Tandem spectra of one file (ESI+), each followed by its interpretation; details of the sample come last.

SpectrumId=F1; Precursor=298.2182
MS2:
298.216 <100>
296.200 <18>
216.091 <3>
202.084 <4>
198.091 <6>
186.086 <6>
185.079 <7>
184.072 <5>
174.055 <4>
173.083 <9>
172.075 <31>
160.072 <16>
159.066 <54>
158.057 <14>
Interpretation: Tentative composition C20H28NO+. A better scan would help confirm this. Confidence 0.64. Observed at 270 s.
Annotated peaks: m/z 298.216 C20H28NO+ precursor | m/z 198.091 C13H12NO+ | m/z 172.075 C11H10NO+

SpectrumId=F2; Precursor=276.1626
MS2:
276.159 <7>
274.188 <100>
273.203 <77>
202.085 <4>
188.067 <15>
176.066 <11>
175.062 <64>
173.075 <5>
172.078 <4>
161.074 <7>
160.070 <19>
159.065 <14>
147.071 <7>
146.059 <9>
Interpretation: C16H22NO3+; most likely C16H21NO3 as [M+H]+. No structure assigned. Much of the strong signal is not assigned to this ion. Observed at 270 s.

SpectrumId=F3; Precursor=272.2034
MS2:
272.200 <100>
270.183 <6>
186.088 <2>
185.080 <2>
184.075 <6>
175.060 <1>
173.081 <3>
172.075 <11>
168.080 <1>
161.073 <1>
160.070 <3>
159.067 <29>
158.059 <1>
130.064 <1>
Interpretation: Tentatively 2-Nonylquinolin-4(1h)-One, CCCCCCCCCc1cc(=O)c2ccccc2[nH]1 (C18H25NO, [M+H]+). Confidence 0.65. Observed at 274 s.
Annotated peaks: m/z 272.200 C18H26NO+ precursor | m/z 172.075 C11H10NO+
Ranked candidates for C18H25NO [M+H]+: 2-Nonylquinolin-4(1h)-One, CCCCCCCCCc1cc(=O)c2ccccc2[nH]1 (0.65) | 3-methyl-2-octyl-1H-quinolin-4-one, CCCCCCCCc1[nH]c2ccccc2c(=O)c1C (0.04) | not listed (0.31)

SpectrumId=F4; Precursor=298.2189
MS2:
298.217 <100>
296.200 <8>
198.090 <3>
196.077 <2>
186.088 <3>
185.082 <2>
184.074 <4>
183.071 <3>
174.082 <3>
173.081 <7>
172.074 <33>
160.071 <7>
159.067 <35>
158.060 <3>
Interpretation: Tentatively CCCCCCCCC=CCc1cc(=O)c2ccccc2[nH]1 or a related isomer (C20H27NO, [M+H]+). Confidence 0.52. Observed at 276 s.
Annotated peaks: m/z 298.217 C20H28NO+ precursor | m/z 198.090 C13H12NO+ | m/z 184.074 C12H10NO+ | m/z 172.074 C11H10NO+ | m/z 158.060 C10H8NO+
Ranked candidates for C20H27NO [M+H]+: CCCCCCCCC=CCc1cc(=O)c2ccccc2[nH]1 (0.52) | 2-[(E)-dec-1-enyl]-1-methylquinolin-4-one, CCCCCCCCC=Cc1cc(=O)c2ccccc2n1C (0.06) | 2-octyl-1-prop-1-enylquinolin-4-one, CC=Cn1c(CCCCCCCC)cc(=O)c2ccccc21 (0.04) | not listed (0.38)

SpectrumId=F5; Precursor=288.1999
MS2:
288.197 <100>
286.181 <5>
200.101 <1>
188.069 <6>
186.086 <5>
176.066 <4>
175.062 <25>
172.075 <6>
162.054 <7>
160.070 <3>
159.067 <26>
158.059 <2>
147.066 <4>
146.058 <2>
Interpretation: Tentative composition C18H26NO2+. A better scan would help confirm this. Confidence 0.51. Observed at 278 s.
Annotated peaks: m/z 288.197 C18H26NO2+ precursor | m/z 188.069 C11H10NO2+ | m/z 172.075 C11H10NO+ | m/z 162.054 C9H8NO2+ | m/z 158.059 C10H8NO+ | m/z 146.058 C9H8NO+

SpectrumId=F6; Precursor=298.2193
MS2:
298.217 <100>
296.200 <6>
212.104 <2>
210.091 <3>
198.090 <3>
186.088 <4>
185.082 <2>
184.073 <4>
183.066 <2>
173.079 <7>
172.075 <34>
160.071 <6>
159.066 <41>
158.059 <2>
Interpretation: C20H28NO+; most likely C20H27NO as [M+H]+. No structure assigned. A better scan would help confirm this. Confidence 0.73. Observed at 278 s.
Annotated peaks: m/z 298.217 C20H28NO+ precursor | m/z 198.090 C13H12NO+ | m/z 172.075 C11H10NO+ | m/z 158.059 C10H8NO+
Ranked candidates for C20H27NO [M+H]+: 2-[(Z)-dec-5-enyl]-1-methylquinolin-4-one, CCCCC=CCCCCc1cc(=O)c2ccccc2n1C (0.06) | 2-[(Z)-undec-4-enyl]-1H-quinolin-4-one, CCCCCCC=CCCCc1cc(=O)c2ccccc2[nH]1 (0.03) | 2-[(Z)-dec-3-enyl]-1-methylquinolin-4-one, CCCCCCC=CCCc1cc(=O)c2ccccc2n1C (0.03) | not listed (0.88)

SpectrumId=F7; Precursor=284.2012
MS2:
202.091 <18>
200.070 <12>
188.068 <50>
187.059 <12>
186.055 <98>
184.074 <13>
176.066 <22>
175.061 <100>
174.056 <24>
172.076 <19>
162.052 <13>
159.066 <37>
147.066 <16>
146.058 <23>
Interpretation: Probably not a sample metabolite as such: calcium adduct ion, CaC13H30N3O+. Confidence 0.91. Observed at 279 s.

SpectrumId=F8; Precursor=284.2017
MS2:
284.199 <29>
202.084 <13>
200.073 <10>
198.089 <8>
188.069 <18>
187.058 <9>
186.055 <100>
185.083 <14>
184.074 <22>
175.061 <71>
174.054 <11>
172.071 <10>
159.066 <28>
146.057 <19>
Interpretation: Probably not a sample metabolite as such: calcium adduct ion, CaC13H30N3O+. Confidence 0.91. Observed at 280 s.

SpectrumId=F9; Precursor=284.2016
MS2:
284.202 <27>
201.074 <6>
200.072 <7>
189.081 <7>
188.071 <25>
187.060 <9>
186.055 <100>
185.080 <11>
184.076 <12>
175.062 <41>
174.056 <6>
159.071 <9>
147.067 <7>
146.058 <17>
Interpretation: Probably not a sample metabolite as such: calcium adduct ion, CaC13H30N3O+. Confidence 0.91. Observed at 283 s.

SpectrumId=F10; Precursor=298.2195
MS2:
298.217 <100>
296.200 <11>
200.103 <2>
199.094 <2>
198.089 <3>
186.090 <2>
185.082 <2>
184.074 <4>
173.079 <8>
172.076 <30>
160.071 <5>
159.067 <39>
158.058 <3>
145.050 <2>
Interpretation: Tentatively CCCCCCCCC=CCc1cc(=O)c2ccccc2[nH]1 or a related isomer (C20H27NO, [M+H]+). Confidence 0.52. Observed at 284 s.
Annotated peaks: m/z 298.217 C20H28NO+ precursor | m/z 198.089 C13H12NO+ | m/z 186.090 C12H12NO+ | m/z 184.074 C12H10NO+ | m/z 172.076 C11H10NO+ | m/z 158.058 C10H8NO+
Ranked candidates for C20H27NO [M+H]+: CCCCCCCCC=CCc1cc(=O)c2ccccc2[nH]1 (0.52) | 2-[(E)-dec-1-enyl]-1-methylquinolin-4-one, CCCCCCCCC=Cc1cc(=O)c2ccccc2n1C (0.06) | 2-octyl-1-prop-1-enylquinolin-4-one, CC=Cn1c(CCCCCCCC)cc(=O)c2ccccc21 (0.04) | not listed (0.38)

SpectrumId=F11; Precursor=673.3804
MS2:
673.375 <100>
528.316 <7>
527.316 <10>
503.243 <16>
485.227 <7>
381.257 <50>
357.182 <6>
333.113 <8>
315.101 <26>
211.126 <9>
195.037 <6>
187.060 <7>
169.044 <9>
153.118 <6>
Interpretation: Tentatively Rha-Rha-C10-C10, CCCCCCCC(CC(=O)O)OC(=O)CC(CCCCCCC)OC1OC(C)C(O)C(O)C1OC1OC(C)C(O)C(O)C1O or a related isomer (C32H58O13, [M+Na]+). Likely class: Fatty Acyls. Confidence 0.63. Observed at 285 s.
Annotated peaks: m/z 673.375 C32H58NaO13+ precursor | m/z 527.316 C26H48NaO9+ | m/z 485.227 C20H37O13+ | m/z 381.257 C20H38NaO5+
Ranked candidates for C32H58O13 [M+Na]+: Rha-Rha-C10-C10, CCCCCCCC(CC(=O)O)OC(=O)CC(CCCCCCC)OC1OC(C)C(O)C(O)C1OC1OC(C)C(O)C(O)C1O (0.63) | CCCCCCCC(CC(=O)O)OC(=O)CC(CCCCCCC)OC1OC(C)C(O)C(OC2OC(C)C(O)C(O)C2O)C1O (0.06) | CCCCCCCC(CC(=O)O)OC(=O)CC(CCCCCCC)OC1(OC2OC(C)C(O)C(O)C2O)COC(C)C(O)C1O (0.05) | CCCCCC(C)C(CC(=O)O)OC(=O)CC(OC1OC(C)C(O)C(O)C1OC1OC(C)C(O)C(O)C1O)C(C)CCCCC (0.04) | not listed (0.22)

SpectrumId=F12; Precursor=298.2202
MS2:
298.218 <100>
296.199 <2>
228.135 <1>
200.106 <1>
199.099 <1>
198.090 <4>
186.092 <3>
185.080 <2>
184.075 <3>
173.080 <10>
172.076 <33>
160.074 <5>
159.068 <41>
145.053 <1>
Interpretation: Tentatively CCCCCCCCC=CCc1cc(=O)c2ccccc2[nH]1 or a related isomer (C20H27NO, [M+H]+). Confidence 0.53. Observed at 286 s.
Annotated peaks: m/z 298.218 C20H28NO+ precursor | m/z 198.090 C13H12NO+ | m/z 186.092 C12H12NO+ | m/z 184.075 C12H10NO+ | m/z 172.076 C11H10NO+
Ranked candidates for C20H27NO [M+H]+: CCCCCCCCC=CCc1cc(=O)c2ccccc2[nH]1 (0.53) | 2-[(E)-dec-1-enyl]-1-methylquinolin-4-one, CCCCCCCCC=Cc1cc(=O)c2ccccc2n1C (0.06) | 2-octyl-1-prop-1-enylquinolin-4-one, CC=Cn1c(CCCCCCCC)cc(=O)c2ccccc21 (0.04) | not listed (0.37)

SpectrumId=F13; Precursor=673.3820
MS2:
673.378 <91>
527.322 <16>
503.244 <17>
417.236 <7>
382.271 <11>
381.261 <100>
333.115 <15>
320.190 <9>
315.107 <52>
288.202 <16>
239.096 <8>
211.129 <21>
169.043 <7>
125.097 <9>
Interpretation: Tentative composition C32H58NaO13+. Confidence 0.56. Observed at 287 s.
Annotated peaks: m/z 673.378 C32H58NaO13+ precursor | m/z 417.236 C17H37O11+ | m/z 211.129 C10H20NaO3+ | m/z 125.097 C8H13O+
Ranked candidates for C32H58O13 [M+Na]+: Rha-Rha-C10-C10, CCCCCCCC(CC(=O)O)OC(=O)CC(CCCCCCC)OC1OC(C)C(O)C(O)C1OC1OC(C)C(O)C(O)C1O (0.39) | CCCCCCCC(CC(=O)O)OC(=O)CC(CCCCCCC)OC1OC(C)C(O)C(OC2OC(C)C(O)C(O)C2O)C1O (0.05) | not listed (0.56)

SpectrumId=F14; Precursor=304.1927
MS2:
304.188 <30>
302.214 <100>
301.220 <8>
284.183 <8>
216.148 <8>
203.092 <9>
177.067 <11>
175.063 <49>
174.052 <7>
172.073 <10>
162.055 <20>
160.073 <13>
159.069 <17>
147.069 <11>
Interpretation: Tentative composition C18H26NO3+. A better scan would help confirm this. Observed at 287 s.

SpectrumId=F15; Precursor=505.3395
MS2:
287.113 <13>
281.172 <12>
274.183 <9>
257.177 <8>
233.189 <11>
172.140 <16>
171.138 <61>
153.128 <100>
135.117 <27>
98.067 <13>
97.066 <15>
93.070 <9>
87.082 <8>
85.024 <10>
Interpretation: Likely Rha-C10-C10, CCCCCCCC(CC(=O)O)OC(=O)CC(CCCCCCC)OC1OC(C)C(O)C(O)C1O or a close isomer (C26H48O9, [M+H]+). Likely class: Fatty Acyls. Confidence 0.76. Observed at 287 s.
Annotated peaks: m/z 257.177 C14H25O4+ | m/z 233.189 C16H25O+ | m/z 171.138 C10H19O2+ | m/z 153.128 C10H17O+ | m/z 135.117 C10H15+ | m/z 97.066 C6H9O+ | m/z 93.070 C7H9+ | m/z 87.082 C5H11O+
Ranked candidates for C26H48O9 [M+H]+: Rha-C10-C10, CCCCCCCC(CC(=O)O)OC(=O)CC(CCCCCCC)OC1OC(C)C(O)C(O)C1O (0.76) | not listed (0.24)

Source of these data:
Source: Pseudomonas aeruginosa
Instrument: microTOF LC
Genotype: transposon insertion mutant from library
Extract: ethyl acetate/methanol
Strain: PA14
Dataset: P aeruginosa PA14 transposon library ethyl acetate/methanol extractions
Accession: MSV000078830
